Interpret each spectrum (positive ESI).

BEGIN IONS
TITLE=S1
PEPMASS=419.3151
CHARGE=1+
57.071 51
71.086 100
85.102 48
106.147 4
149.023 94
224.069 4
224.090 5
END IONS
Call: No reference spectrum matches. No formula scored well. Low-mass fragments fit 149.023 C8H5O3+, 85.102 C6H13+, 71.086 C5H11+. Possible markers: 149.023 (phthalate). Observed at 4 s.

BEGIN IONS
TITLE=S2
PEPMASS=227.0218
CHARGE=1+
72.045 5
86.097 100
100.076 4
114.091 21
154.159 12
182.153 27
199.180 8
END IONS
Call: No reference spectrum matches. No formula scored well. Observed at 8 s.

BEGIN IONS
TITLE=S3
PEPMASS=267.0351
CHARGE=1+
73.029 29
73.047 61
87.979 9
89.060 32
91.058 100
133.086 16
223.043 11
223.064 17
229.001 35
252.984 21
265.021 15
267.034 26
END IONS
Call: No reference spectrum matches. No formula scored well. Low-mass fragments fit 73.029 C3H5O2+. Observed at 10 s.

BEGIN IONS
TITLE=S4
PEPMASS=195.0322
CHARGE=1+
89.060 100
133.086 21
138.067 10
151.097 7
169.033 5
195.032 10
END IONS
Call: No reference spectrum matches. Formula candidates: C6H11O5S+ 0.23. Low-mass fragments fit 89.060 C4H9O2+. Possible markers: 89.060 (polyethylene glycol unit). Observed at 10 s.

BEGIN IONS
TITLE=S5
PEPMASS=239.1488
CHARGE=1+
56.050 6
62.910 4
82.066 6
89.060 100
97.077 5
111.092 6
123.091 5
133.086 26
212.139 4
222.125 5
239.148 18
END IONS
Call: [M+H]+ of C10H22O6; probably pentaethylene glycol, OCCOCCOCCOCCOCCO or a near isomer. Estimated probability 0.72. Observed at 18 s.
Candidates for C10H22O6 [M+H]+, with the chance of each: 50% pentaethylene glycol, OCCOCCOCCOCCOCCO; 50% something else
Peaks: 89.060 C4H9O2+; 133.086 C6H13O3+; 239.148 precursor

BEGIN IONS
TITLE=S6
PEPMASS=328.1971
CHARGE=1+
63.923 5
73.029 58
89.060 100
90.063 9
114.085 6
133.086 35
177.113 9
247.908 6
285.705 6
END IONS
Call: Likely O=COCCOCCOCCOCCOCCOCCO (C13H26O8, [M+NH4]+). Estimated probability 0.73. Observed at 18 s.
Candidates for C13H26O8 [M+NH4]+, with the chance of each: 73% O=COCCOCCOCCOCCOCCOCCO; 27% something else
Peaks: 73.029 C3H5O2+; 89.060 C4H9O2+; 133.086 C6H13O3+; 177.113 C8H17O4+

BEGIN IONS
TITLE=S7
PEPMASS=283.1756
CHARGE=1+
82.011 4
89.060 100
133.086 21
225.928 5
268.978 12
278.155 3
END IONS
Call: Tentatively Hexaethylene glycol, OCCOCCOCCOCCOCCOCCO (C12H26O7, [M+H]+). Class: Organooxygen compounds. Estimated probability 0.55. Observed at 18 s.
Candidates for C12H26O7 [M+H]+, with the chance of each: 55% Hexaethylene glycol, OCCOCCOCCOCCOCCOCCO; 45% something else
Peaks: 89.060 C4H9O2+; 133.086 C6H13O3+

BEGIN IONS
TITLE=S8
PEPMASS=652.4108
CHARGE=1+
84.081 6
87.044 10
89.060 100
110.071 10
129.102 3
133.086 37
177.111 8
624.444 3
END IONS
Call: Likely HO-PEG14-OH, OCCOCCOCCOCCOCCOCCOCCOCCOCCOCCOCCOCCOCCOCCO (C28H58O15, [M+NH4]+). Class: Organooxygen compounds. Estimated probability 0.84. Observed at 20 s.
Candidates for C28H58O15 [M+NH4]+, with the chance of each: 84% HO-PEG14-OH, OCCOCCOCCOCCOCCOCCOCCOCCOCCOCCOCCOCCOCCOCCO; 16% something else
Peaks: 87.044 C4H7O2+; 89.060 C4H9O2+; 133.086 C6H13O3+

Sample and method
MS platform: Q Exactive HF
Run details: method: native metabolomics, Q Exactive HF; run type: blank
Study: 20220712- Native metabolomics
